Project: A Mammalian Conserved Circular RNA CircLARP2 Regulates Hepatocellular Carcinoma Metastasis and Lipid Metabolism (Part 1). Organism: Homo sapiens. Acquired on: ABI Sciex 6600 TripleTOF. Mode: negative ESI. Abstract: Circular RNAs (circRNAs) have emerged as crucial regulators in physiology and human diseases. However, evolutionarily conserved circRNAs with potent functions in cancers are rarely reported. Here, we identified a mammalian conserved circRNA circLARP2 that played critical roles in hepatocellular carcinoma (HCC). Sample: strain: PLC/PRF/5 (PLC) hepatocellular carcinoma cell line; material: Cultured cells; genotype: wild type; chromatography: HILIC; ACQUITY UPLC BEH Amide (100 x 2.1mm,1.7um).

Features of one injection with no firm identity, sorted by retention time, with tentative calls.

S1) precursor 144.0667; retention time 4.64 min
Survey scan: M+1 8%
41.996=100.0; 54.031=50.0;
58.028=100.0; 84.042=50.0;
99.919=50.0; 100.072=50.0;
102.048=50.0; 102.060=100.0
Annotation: Likely formula C6H11NO3 ([M-H]-, ion C6H10NO3-). Much of the strong signal is not assigned to this ion.

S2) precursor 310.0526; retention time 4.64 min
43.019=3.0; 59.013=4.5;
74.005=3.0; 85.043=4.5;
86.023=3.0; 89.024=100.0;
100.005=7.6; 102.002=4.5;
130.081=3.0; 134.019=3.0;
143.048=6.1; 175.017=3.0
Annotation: Low-mass fragments fit 100.005 C3H2NO3-, 89.024 C3H5O3-. Possible markers: 89.024 (lactate). No confident formula. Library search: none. The spectrum may be mixed.

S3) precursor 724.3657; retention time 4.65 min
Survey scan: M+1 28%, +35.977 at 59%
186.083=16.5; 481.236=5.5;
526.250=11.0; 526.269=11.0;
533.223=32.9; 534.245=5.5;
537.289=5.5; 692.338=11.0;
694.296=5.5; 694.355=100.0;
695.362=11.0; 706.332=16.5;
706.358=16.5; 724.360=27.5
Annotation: Mass differences fit CH2O to 694.355, CH4O to 692.338. No confident formula. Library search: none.

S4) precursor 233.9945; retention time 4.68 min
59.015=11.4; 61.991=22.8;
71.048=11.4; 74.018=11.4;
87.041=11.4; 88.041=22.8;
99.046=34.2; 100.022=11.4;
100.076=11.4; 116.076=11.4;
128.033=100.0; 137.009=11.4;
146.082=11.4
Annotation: Low-mass fragments fit 59.015 C2H3O2-. No confident formula. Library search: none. The spectrum may be mixed.

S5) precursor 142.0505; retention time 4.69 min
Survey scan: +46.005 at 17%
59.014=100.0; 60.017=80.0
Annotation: Likely formula C6H9NO3 ([M-H]-, ion C6H8NO3-).
Annotated peaks: 59.014 C2H3O2- (C4H5NO lost)

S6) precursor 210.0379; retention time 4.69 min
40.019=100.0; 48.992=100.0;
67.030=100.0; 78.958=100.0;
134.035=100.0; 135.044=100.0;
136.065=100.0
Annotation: Tentative composition C7H9NNaO5-. This ion alone may not settle the call. Much of the strong signal is not assigned to this ion.

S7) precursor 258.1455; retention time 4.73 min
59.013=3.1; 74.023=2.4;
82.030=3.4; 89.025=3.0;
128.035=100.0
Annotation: Likely formula C11H21N3O4 ([M-H]-, ion C11H20N3O4-). Likely class: Carboxylic acids and derivatives. The spectrum may be mixed.
Chance of each structure for C11H21N3O4 [M-H]-: Leucyl-Gamma-glutamate, CC(C)CC(N)C(=O)NC(=O)CCC(N)C(=O)O (0.06); NC(CCC(=O)N1CCN(CCO)CC1)C(=O)O (0.04); Isoleucyl-Gamma-glutamate, CCC(C)C(N)C(=O)NC(=O)CCC(N)C(=O)O (0.04); CC(=O)NCCCCNC(=O)CCC(N)C(=O)O (in silico) (0.04); something else (0.82)
Annotated peaks: 128.035 C5H6NO3-

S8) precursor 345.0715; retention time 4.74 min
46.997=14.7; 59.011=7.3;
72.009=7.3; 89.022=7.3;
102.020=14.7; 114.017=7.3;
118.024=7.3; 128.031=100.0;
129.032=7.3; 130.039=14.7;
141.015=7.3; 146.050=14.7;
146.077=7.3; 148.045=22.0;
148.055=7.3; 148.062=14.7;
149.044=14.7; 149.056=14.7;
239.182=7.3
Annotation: Low-mass fragments fit 102.020 C3H4NO3-, 72.009 C2H2NO2-. No confident formula. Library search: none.

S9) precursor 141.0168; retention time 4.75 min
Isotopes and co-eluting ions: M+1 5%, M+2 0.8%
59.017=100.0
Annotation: Likely salt cluster ion: C4H6O4Na-. A better scan would help confirm this.

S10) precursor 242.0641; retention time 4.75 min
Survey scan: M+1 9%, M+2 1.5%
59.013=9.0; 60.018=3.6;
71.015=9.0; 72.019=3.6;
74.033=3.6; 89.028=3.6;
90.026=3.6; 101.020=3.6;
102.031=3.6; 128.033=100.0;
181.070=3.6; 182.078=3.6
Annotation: Likely formula C7H13NO4 ([M-H+HCOONa]-, ion C8H13NNaO6-). This ion alone may not settle the call.
Annotated peaks: 128.033 C3H7NNaO3-; 59.013 C2H3O2-

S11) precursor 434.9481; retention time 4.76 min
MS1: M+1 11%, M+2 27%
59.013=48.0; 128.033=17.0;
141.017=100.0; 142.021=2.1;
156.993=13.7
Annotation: Likely salt cluster ion: C8H15O12PNaK2-.

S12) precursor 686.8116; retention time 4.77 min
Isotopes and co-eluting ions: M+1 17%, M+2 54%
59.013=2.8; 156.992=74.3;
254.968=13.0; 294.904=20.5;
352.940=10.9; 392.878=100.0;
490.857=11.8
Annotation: Likely inorganic or metal-containing ion.

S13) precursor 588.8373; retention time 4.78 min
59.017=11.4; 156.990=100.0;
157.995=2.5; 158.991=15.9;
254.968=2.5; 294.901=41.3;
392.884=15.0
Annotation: Likely salt cluster ion: C8H7O14ClF3Na4K2-.

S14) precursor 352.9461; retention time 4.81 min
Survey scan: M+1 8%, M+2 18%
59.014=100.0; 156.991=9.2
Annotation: Likely salt cluster ion: C6H12O10PK2-.

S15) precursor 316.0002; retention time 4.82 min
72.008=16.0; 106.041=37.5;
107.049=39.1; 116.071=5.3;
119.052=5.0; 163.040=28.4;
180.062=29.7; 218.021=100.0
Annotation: Low-mass fragments fit 72.008 C2H2NO2-. No confident formula. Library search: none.

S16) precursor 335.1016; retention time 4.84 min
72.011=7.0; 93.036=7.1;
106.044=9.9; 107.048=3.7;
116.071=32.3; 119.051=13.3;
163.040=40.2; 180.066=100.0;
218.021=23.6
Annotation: Low-mass fragments fit 116.071 C5H10NO2-, 93.036 C6H5O-. No confident formula. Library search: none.

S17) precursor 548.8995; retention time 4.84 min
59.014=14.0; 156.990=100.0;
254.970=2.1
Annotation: Likely salt cluster ion: C6H8O14F6P2Na3-.

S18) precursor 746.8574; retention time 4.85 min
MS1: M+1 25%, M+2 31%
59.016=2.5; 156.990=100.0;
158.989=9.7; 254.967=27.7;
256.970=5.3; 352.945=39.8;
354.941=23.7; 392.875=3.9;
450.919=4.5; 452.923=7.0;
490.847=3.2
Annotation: Likely salt cluster ion: C11H16O22PNa6K2-.

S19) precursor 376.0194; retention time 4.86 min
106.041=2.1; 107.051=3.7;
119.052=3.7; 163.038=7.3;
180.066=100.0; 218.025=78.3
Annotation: Tentative composition C17H15BrNO4-.
Chance of each structure for C17H16BrNO4 [M-H]-: O=C(Cc1ccc(Br)cc1)NC(Cc1ccc(O)cc1)C(=O)O (0.09); O=C(Cc1ccccc1Br)NC(Cc1ccc(O)cc1)C(=O)O (in silico) (0.09); something else (0.82)
Annotated peaks: 180.066 C9H10NO3-
